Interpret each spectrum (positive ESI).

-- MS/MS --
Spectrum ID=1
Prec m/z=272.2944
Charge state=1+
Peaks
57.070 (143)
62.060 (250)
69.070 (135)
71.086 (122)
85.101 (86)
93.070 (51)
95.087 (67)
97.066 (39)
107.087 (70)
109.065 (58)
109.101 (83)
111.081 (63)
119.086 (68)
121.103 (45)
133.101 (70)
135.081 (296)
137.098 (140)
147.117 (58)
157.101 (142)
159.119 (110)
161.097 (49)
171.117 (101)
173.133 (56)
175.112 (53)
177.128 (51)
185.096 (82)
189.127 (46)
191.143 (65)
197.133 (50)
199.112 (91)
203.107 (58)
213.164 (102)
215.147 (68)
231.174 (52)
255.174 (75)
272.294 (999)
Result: Tentative composition C17H38NO+. This scan alone may not settle the call. It comes off at 5.0 min.

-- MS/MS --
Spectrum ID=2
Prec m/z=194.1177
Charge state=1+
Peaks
58.066 (183) (C3H8N+)
67.055 (21)
81.071 (60) (C6H9+)
83.931 (41)
89.060 (23)
93.071 (42) (C7H9+)
95.049 (518) (C6H7O+ (C5H9NO lost))
102.949 (44)
107.050 (19)
107.087 (23)
109.960 (54)
113.964 (69)
118.944 (38)
119.952 (57)
121.030 (45)
121.102 (16)
123.080 (87) (C8H11O+ (C3H5NO lost))
125.965 (78)
126.973 (41)
131.953 (57)
131.976 (42)
133.103 (39)
135.044 (608) (C8H7O2+ (C3H9N lost))
135.119 (41)
136.049 (54)
139.041 (18)
140.953 (24)
143.977 (45)
144.984 (23)
149.060 (173) (C9H9O2+ (C2H7N lost))
149.962 (121)
167.070 (721)
167.975 (50)
168.076 (41)
172.980 (75)
194.118 (999) (precursor)
Result: C11H16NO2+; most likely C11H15NO2 as [M+H]+. No structure assigned. Confidence 0.72. It comes off at 5.0 min.

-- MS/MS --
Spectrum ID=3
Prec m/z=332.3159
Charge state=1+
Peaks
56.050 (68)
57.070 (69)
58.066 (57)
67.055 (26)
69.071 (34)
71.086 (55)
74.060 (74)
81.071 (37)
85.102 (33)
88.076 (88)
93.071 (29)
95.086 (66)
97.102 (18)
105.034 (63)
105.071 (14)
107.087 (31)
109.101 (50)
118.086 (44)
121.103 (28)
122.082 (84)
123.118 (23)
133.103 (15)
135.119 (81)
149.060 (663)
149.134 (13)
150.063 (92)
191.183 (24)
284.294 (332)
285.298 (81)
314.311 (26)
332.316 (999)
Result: Tentative composition C19H42NO3+. It comes off at 5.0 min.

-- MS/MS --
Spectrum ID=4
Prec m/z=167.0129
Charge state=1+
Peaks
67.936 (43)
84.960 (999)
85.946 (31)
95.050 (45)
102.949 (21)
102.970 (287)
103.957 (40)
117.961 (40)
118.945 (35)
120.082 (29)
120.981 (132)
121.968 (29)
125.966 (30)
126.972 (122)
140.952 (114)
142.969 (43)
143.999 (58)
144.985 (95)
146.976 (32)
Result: Likely inorganic or metal-containing ion. Confidence 0.80. It comes off at 5.1 min.

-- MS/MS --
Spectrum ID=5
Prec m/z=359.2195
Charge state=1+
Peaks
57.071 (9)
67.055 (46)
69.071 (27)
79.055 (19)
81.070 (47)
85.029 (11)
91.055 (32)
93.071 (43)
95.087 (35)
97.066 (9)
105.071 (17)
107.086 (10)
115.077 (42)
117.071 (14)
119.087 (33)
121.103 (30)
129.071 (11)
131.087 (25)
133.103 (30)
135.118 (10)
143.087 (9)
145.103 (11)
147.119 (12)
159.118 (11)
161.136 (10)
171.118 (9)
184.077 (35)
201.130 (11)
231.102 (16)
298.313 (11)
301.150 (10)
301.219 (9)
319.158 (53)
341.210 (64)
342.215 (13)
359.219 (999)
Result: Neutral losses: H2O to 341.210. By mass alone: 117.071 C9H9+, 107.086 C8H11+, 105.071 C8H9+, 97.066 C6H9O+, 95.087 C7H11+, 93.071 C7H9+, 91.055 C7H7+, 85.029 C4H5O2+, 81.070 C6H9+, 79.055 C6H7+, 69.071 C5H9+, 67.055 C5H7+, 57.071 C4H9+. Possible markers: 91.055 (benzyl or tropylium). No formula scored well. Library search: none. It comes off at 5.1 min.

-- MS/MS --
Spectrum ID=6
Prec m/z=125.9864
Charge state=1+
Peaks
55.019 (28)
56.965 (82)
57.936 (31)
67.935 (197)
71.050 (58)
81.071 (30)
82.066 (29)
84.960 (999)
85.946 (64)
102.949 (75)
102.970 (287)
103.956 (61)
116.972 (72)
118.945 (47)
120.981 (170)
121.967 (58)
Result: Likely inorganic or metal-containing ion. Confidence 0.80. It comes off at 5.1 min.

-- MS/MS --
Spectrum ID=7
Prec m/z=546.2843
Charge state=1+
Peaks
60.045 (84) (C2H6NO+)
60.081 (41) (C3H10N+)
67.055 (90) (C5H7+)
69.070 (35)
79.054 (74) (C6H7+)
81.070 (94) (C6H9+)
86.097 (157) (C5H12N+)
88.039 (540) (C3H6NO2+)
91.054 (99) (C7H7+)
93.070 (87) (C7H9+)
95.086 (89) (C7H11+)
98.984 (151) (H4O4P+)
104.107 (418) (C5H14NO+)
105.070 (80) (C8H9+)
105.110 (95)
106.050 (331) (C3H8NO3+)
107.086 (57) (C8H11+)
109.101 (37)
117.070 (38)
119.086 (115) (C9H11+)
121.101 (64) (C9H13+)
125.000 (62) (C2H6O4P+)
129.055 (43) (C6H9O3+)
131.086 (61) (C10H11+)
133.101 (87) (C10H13+)
147.117 (40) (C11H15+)
155.010 (59) (C3H8O5P+)
171.117 (44) (C13H15+)
173.021 (87) (C3H10O6P+)
184.074 (999) (C5H15NO4P+)
185.077 (138)
203.180 (74) (C15H23+)
269.226 (76) (C20H29+)
287.236 (71) (C20H31O+)
361.274 (169) (C23H37O3+)
362.277 (47)
Result: Tentatively the lipid LPS 20:4 (C26H44NO9P, [M+H]+). Confidence 0.63. It comes off at 5.1 min.

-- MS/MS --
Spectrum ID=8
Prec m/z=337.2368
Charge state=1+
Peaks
57.070 (280) (C4H9+)
67.055 (630) (C5H7+)
69.034 (654) (C4H5O+)
69.070 (683) (C5H9+)
71.086 (265) (C5H11+)
79.054 (437) (C6H7+)
81.070 (999) (C6H9+)
83.086 (238) (C6H11+)
91.054 (617) (C7H7+)
93.070 (713) (C7H9+)
95.086 (470) (C7H11+)
105.070 (483) (C8H9+)
107.086 (461) (C8H11+)
109.101 (265) (C8H13+)
117.070 (630) (C9H9+)
119.086 (456) (C9H11+)
121.065 (346) (C8H9O+)
121.101 (422) (C9H13+)
123.117 (250) (C9H15+)
126.022 (976)
129.072 (247)
131.086 (574) (C10H11+)
133.101 (538) (C10H13+)
135.080 (544) (C9H11O+)
143.086 (270) (C11H11+)
145.102 (286) (C11H13+)
147.083 (229)
149.097 (389) (C10H13O+)
157.102 (215) (C12H13+)
161.096 (280) (C11H13O+)
171.117 (238) (C13H15+)
173.135 (217)
217.159 (285) (C15H21O+)
283.205 (232) (C20H27O+ (3 H2O lost))
301.216 (616) (C20H29O2+ (2 H2O lost))
337.236 (245) (precursor)
Result: C20H33O4+; most likely C20H32O4 as [M+H]+. No structure assigned. Confidence 0.72. It comes off at 5.2 min.

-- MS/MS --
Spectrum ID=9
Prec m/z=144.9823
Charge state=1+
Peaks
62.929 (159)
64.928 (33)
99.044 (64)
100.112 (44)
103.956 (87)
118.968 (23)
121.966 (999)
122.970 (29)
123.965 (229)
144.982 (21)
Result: Likely inorganic or metal-containing ion. Confidence 0.80. It comes off at 5.2 min.

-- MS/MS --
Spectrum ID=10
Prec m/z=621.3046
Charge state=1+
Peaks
57.034 (131) (C3H5O+)
67.055 (502) (C5H7+)
69.070 (210) (C5H9+)
79.054 (356) (C6H7+)
81.070 (530) (C6H9+)
91.054 (541) (C7H7+)
93.070 (467) (C7H9+)
95.086 (515) (C7H11+)
97.065 (157) (C6H9O+)
98.984 (737) (H4O4P+)
105.070 (456) (C8H9+)
107.086 (297) (C8H11+)
109.029 (138) (C6H5O2+)
109.101 (199) (C8H13+)
117.071 (206)
119.086 (562) (C9H11+)
121.101 (293) (C9H13+)
129.055 (294) (C6H9O3+)
131.086 (356) (C10H11+)
133.101 (433) (C10H13+)
135.117 (150) (C10H15+)
145.101 (220) (C11H13+)
147.117 (233) (C11H15+)
155.010 (891) (C3H8O5P+)
157.101 (213) (C12H13+)
161.132 (186) (C12H17+)
171.117 (233) (C13H15+)
173.021 (152) (C3H10O6P+)
175.148 (158) (C13H19+)
185.133 (198) (C14H17+)
189.164 (212) (C14H21+)
203.180 (336) (C15H23+)
269.226 (519) (C20H29+)
287.236 (384) (C20H31O+)
361.274 (999) (C23H37O3+)
362.277 (285)
Result: Tentatively the lipid LPI 20:4 (C29H49O12P, [M+H]+). Confidence 0.64. It comes off at 5.2 min.

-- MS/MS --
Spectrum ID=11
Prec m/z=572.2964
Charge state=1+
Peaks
57.070 (52) (C4H9+)
60.045 (66) (C2H6NO+)
67.055 (108) (C5H7+)
69.070 (41) (C5H9+)
71.086 (38)
79.054 (80) (C6H7+)
81.070 (132) (C6H9+)
86.097 (139) (C5H12N+)
88.039 (451) (C3H6NO2+)
89.060 (38)
91.055 (91) (C7H7+)
93.071 (111) (C7H9+)
95.086 (112) (C7H11+)
98.984 (203) (H4O4P+)
104.107 (210) (C5H14NO+)
105.070 (69) (C8H9+)
105.112 (42)
106.050 (250) (C3H8NO3+)
107.086 (65) (C8H11+)
109.101 (48) (C8H13+)
117.071 (39)
119.086 (70) (C9H11+)
121.101 (58) (C9H13+)
125.000 (55) (C2H6O4P+)
131.086 (89) (C10H11+)
133.101 (69) (C10H13+)
145.103 (54)
155.010 (80) (C3H8O5P+)
159.119 (49)
173.024 (98)
173.133 (40)
184.074 (999) (C5H15NO4P+)
185.077 (97)
313.275 (164) (C19H37O3+)
387.289 (206) (C25H39O3+)
388.294 (69)
Result: Probably LPS 22:5, C28H46NO9P, as [M+H]+. Confidence 0.71. It comes off at 5.2 min.

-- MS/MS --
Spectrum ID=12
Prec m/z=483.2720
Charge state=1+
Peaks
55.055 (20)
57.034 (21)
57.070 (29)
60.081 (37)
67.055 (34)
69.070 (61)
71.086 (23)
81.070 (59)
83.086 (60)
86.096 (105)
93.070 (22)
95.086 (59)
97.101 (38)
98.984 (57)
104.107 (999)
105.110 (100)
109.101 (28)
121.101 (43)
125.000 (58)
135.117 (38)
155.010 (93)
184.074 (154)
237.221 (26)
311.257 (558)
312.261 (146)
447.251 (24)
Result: By mass alone: 104.107 C5H14NO+, 95.086 C7H11+, 86.096 C5H12N+, 83.086 C6H11+, 81.070 C6H9+, 69.070 C5H9+. Possible markers: 104.107 (choline). No formula scored well. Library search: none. It comes off at 5.2 min.

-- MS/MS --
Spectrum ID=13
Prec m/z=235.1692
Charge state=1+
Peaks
57.070 (184) (C4H9+ from *C(C)(C)C)
58.074 (10)
95.085 (8)
109.101 (5)
121.101 (8)
123.044 (17) (C7H7O2+)
135.117 (5)
179.107 (257) (C11H15O2+ from *c1cc(C=O)cc(C(C)(C)C)c1O)
180.110 (36)
219.139 (9)
235.169 (999) (precursor)
Result: Likely 3,5-Ditert-butyl-4-hydroxybenzaldehyde, CC(C)(C)c1cc(C=O)cc(C(C)(C)C)c1O (C15H22O2, [M+H]+). Confidence 0.88. It comes off at 5.3 min.
Candidates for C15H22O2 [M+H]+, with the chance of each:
  3,5-Ditert-butyl-4-hydroxybenzaldehyde, CC(C)(C)c1cc(C=O)cc(C(C)(C)C)c1O: 0.88
  3,5-Di-tert-butylsalicylaldehyde, CC(C)(C)c1cc(C=O)c(O)c(C(C)(C)C)c1: 0.06
  none of these: 0.06

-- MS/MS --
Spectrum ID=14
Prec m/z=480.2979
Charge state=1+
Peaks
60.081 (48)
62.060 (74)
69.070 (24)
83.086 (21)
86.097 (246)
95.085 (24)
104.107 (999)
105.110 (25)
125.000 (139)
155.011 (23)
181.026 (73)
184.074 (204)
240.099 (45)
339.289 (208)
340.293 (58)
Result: By mass alone: 104.107 C5H14NO+, 86.097 C5H12N+, 62.060 C2H8NO+. Possible markers: 104.107 (choline). No formula scored well. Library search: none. It comes off at 5.3 min.

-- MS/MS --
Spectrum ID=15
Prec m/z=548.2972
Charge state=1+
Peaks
57.070 (32)
60.045 (24)
60.081 (35)
67.055 (58) (C5H7+)
69.070 (40)
71.086 (29)
79.055 (24)
81.070 (76) (C6H9+)
83.086 (33)
86.097 (173) (C5H12N+)
88.039 (182) (C3H6NO2+)
93.070 (42) (C7H9+)
95.086 (82) (C7H11+)
98.984 (41) (H4O4P+)
104.107 (544) (C5H14NO+)
105.110 (39)
106.050 (105) (C3H8NO3+)
107.086 (41) (C8H11+)
109.101 (33)
121.101 (41) (C9H13+)
123.117 (20)
125.000 (55) (C2H6O4P+)
135.117 (26)
155.010 (28)
173.021 (25)
184.074 (999) (C5H15NO4P+)
185.077 (77)
271.242 (24)
289.253 (33)
363.289 (105) (C23H39O3+)
364.293 (27)
Result: Tentatively the lipid LPS 20:3 (C26H46NO9P, [M+H]+). Confidence 0.53. It comes off at 5.3 min.

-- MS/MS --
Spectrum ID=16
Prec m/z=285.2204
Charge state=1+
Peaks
57.070 (57) (C4H9+)
67.054 (42) (C5H7+)
81.070 (53) (C6H9+)
95.086 (59) (C7H11+)
105.070 (41) (C8H9+)
117.070 (75) (C9H9+)
129.070 (397) (C10H9+)
130.075 (54)
131.086 (211) (C10H11+)
141.070 (103) (C11H9+)
143.086 (70) (C11H11+)
145.101 (194) (C11H13+)
155.086 (76) (C12H11+)
157.101 (162) (C12H13+)
159.081 (63) (C11H11O+)
169.101 (123) (C13H13+)
171.117 (130) (C13H15+)
173.096 (93) (C12H13O+)
173.133 (55) (C13H17+)
180.081 (301)
181.089 (223)
183.117 (201) (C14H15+)
185.133 (63) (C14H17+)
187.113 (40) (C13H15O+ (C7H14 lost))
187.148 (68) (C14H19+ (C6H10O lost))
197.133 (115) (C15H17+ (C5H12O lost))
199.149 (48) (C15H19+ (C5H10O lost))
201.128 (121) (C14H17O+ (C6H12 lost))
201.164 (131) (C15H21+ (C5H8O lost))
211.148 (85) (C16H19+ (C4H10O lost))
215.144 (56) (C15H19O+ (C5H10 lost))
225.164 (46) (C17H21+ (C3H8O lost))
241.195 (122) (C18H25+ (C2H4O lost))
267.210 (263) (C20H27+ (H2O lost))
268.219 (69) (C20H28+•)
285.221 (999) (precursor)
Result: Tentative composition C20H29O+. Confidence 0.65. It comes off at 5.3 min.

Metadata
Sample origin: Mus musculus
Instrument: Q-Exactive
Preparation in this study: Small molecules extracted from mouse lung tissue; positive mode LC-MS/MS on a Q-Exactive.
Treatment: air control
Medium: high-fat diet
Setting: On counter
Genotype: LDLR knockout
Method: positive mode LC-MS/MS, Q-Exactive
Material: lung tissue
Latitude and longitude as deposited: 32.84 N, 117.26 W
Time: 8 weeks
Data set: Mouse Lung Tissue Extract
